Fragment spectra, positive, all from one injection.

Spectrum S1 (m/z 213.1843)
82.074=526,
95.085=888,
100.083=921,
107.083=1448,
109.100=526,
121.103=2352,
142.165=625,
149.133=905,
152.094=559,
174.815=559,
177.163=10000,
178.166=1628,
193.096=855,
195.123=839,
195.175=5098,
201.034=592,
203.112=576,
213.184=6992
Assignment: C13H25O2+; most likely C13H24O2 as [M+H]+. No structure assigned. tR 3.9 min.
Peak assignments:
- 95.085: C7H11+
- 149.133: C11H17+
- 177.163: C13H21+
- 195.175: C13H23O+
- 213.184: C13H25O2+ (precursor)
Chance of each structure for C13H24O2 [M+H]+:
- delta-Tridecalactone, CCCCCCCCC1CCCC(=O)O1, p=0.09
- 4-(3-hydroxybutyl)-3,5,5-trimethylcyclohex-3-en-1-ol, CC1=C(CCC(C)O)C(C)(C)CC(O)C1, p=0.09
- none of these, p=0.82

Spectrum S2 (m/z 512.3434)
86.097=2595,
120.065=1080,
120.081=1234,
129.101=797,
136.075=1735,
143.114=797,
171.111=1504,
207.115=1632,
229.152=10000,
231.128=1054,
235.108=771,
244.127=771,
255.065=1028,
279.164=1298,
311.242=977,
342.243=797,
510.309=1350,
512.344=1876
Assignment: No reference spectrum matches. No confident formula. Low-mass fragments fit 120.081 C8H10N+, 120.065 C4H10NO3+, 86.097 C5H12N+. Commonly read as 86.097 (leucine or isoleucine immonium), though other structures fit. tR 3.9 min.

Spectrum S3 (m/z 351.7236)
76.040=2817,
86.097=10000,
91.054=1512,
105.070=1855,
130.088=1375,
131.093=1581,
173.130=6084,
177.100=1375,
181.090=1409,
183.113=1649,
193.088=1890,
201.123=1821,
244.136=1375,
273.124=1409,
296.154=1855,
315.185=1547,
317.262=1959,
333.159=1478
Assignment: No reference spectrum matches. No confident formula. Low-mass fragments fit 105.070 C8H9+, 91.054 C7H7+, 86.097 C5H12N+, 76.040 C2H6NO2+. Commonly read as 91.054 (benzyl or tropylium), 86.097 (leucine or isoleucine immonium), though other structures fit. tR 4.3 min.

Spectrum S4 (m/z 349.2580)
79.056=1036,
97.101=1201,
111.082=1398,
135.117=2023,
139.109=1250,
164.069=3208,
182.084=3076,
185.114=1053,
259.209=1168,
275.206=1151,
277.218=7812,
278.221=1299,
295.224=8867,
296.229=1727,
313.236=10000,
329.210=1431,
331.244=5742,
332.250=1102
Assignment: Best ion formula, uncertain: C18H37O6+. This scan alone may not settle the call. tR 3.9 min.

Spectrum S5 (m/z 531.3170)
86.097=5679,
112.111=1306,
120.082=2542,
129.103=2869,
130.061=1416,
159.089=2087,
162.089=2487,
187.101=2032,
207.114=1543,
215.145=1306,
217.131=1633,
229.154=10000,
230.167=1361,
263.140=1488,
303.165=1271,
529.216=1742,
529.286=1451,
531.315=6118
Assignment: Best ion formula, uncertain: C28H43N4O6+. tR 3.9 min.
Peak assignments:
- 86.097: C5H12N+
- 112.111: C7H14N+
- 129.103: C6H13N2O+
- 130.061: C4H8N3O2+
- 229.154: C11H21N2O3+
- 230.167: C16H22O+•
- 263.140: C14H19N2O3+
- 303.165: C12H23N4O5+
- 531.315: C28H43N4O6+ (precursor)
Chance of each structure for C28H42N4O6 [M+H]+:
- CCC(C)C(NC(=O)C(CCc1ccccc1)NC=O)C(=O)NCC(=O)NC(CC(C)C)C(=O)C1(C)CO1, p=0.10
- CC(=CO)C(=O)C(CC(C)C)NC(=O)CNC(=O)C(CC(C)C)NC(=O)C(CCc1ccccc1)NC=O, p=0.05
- CCCCC(C)C1CC(=O)NC(Cc2ccccc2)C(=O)NC(CC(N)=O)C(=O)NC(CC(C)C)C(=O)O1, p=0.04
- none of these, p=0.81

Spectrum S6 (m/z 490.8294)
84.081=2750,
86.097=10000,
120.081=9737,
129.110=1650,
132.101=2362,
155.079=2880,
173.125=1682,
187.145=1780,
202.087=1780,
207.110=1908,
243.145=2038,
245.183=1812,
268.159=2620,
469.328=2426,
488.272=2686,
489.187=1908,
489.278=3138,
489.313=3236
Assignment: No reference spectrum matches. No confident formula. Low-mass fragments fit 120.081 C8H10N+, 84.081 C5H10N+. Commonly read as 120.081 (phenylalanine immonium), 84.081 (lysine or pipecolate immonium), though other structures fit. tR 4.0 min.

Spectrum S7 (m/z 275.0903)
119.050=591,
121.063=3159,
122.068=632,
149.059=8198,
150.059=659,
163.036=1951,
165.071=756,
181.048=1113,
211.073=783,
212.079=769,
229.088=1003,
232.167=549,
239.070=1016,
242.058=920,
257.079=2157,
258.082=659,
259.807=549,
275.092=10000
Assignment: C15H15O5+; most likely C15H14O5 as [M+H]+. No structure assigned. tR 4.1 min.
Peak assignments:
- 119.050: C8H7O+
- 149.059: C9H9O2+
- 181.048: C9H9O4+
- 239.070: C15H11O3+
- 242.058: C14H10O4+•
- 275.092: C15H15O5+ (precursor)
Chance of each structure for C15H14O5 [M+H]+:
- Luteoliflavan, Oc1cc(O)c2c(c1)OC(c1ccc(O)c(O)c1)CC2, p=0.08
- 2-(2-methoxyphenyl)-1-(2,3,4-trihydroxyphenyl)ethanone, COc1ccccc1CC(=O)c1ccc(O)c(O)c1O, p=0.05
- none of these, p=0.87

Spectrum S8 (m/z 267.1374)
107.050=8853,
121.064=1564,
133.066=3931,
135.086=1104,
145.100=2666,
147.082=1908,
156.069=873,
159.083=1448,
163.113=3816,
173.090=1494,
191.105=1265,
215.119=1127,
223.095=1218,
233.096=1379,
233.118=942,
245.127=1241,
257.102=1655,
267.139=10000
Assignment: Best ion formula, uncertain: C18H19O2+. This scan alone may not settle the call. tR 3.8 min.

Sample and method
Organism: Mus musculus
Acquired on: maXis
Antibiotics: none
Extract: ethanol-water (9:1)
Time: 6 months
Strain: C57Bl/6
Genotype: wild type
Treatment: normal chow diet
Method: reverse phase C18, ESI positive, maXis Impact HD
Material: feces
Title: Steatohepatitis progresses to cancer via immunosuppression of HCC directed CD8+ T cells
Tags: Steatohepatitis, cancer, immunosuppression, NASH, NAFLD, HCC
